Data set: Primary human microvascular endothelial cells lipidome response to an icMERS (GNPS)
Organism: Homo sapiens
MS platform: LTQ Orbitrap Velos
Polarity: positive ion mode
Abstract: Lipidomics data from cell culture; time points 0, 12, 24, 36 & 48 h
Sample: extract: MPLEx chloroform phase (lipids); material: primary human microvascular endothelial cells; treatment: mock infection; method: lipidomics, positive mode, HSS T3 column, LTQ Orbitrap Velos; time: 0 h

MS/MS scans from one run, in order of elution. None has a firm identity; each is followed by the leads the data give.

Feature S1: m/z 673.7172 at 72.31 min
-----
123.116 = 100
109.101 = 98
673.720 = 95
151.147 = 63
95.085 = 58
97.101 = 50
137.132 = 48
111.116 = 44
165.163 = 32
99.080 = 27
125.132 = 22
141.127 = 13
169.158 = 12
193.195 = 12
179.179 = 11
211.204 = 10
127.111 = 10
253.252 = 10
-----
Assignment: Fragments with one fitting formula: 169.158 C11H21O+, 165.163 C12H21+, 151.147 C11H19+, 141.127 C9H17O+, 137.132 C10H17+, 127.111 C8H15O+, 125.132 C9H17+, 123.116 C9H15+, 111.116 C8H15+, 109.101 C8H13+, 99.080 C6H11O+, 97.101 C7H13+, 95.085 C7H11+. No confident formula. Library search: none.

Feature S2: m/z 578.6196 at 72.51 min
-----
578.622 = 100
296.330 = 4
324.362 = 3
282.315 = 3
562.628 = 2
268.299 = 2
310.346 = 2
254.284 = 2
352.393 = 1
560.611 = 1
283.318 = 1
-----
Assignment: No confident formula. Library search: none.

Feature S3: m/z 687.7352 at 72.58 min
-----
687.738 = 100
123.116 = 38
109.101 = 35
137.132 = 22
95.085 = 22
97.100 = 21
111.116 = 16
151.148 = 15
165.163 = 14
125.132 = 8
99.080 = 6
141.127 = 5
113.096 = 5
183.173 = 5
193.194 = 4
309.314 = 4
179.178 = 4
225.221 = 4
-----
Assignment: Fragments with one fitting formula: 165.163 C12H21+, 151.148 C11H19+, 141.127 C9H17O+, 137.132 C10H17+, 125.132 C9H17+, 123.116 C9H15+, 113.096 C7H13O+, 111.116 C8H15+, 109.101 C8H13+, 99.080 C6H11O+, 97.100 C7H13+, 95.085 C7H11+. No confident formula. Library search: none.

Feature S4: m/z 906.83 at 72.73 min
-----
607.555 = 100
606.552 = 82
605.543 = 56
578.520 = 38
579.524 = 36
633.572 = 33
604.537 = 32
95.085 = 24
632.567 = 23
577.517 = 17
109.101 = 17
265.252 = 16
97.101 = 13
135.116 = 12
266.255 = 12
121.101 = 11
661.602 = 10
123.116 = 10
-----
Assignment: Fragments with one fitting formula: 135.116 C10H15+, 123.116 C9H15+, 121.101 C9H13+, 109.101 C8H13+, 97.101 C7H13+, 95.085 C7H11+. No confident formula. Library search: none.

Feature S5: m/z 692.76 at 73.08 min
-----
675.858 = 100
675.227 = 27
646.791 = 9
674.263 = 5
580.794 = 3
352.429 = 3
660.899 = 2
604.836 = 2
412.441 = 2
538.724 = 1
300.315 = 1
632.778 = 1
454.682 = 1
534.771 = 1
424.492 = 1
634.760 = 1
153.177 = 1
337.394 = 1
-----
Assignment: Likely inorganic or metal-containing ion. A better scan would help confirm this.

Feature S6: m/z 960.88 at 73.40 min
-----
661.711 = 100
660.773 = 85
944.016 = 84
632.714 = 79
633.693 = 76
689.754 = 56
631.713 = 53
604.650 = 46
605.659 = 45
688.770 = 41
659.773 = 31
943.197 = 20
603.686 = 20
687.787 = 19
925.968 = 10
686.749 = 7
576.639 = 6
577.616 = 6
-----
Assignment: Tentative composition C61H116NO6+. What was isolated is the M+2 isotope of that ion.

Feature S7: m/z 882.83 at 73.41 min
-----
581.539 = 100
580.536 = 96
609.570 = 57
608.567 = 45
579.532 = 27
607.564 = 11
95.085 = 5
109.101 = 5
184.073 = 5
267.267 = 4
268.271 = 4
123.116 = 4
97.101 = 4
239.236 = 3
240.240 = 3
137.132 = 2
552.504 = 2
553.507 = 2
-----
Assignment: Fragments with one fitting formula: 109.101 C8H13+, 95.085 C7H11+. No confident formula. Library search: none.

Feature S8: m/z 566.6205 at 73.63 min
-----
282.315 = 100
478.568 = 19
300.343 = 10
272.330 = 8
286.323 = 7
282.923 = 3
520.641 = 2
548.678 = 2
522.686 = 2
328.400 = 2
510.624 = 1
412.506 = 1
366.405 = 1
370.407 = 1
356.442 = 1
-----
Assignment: No confident formula. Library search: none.
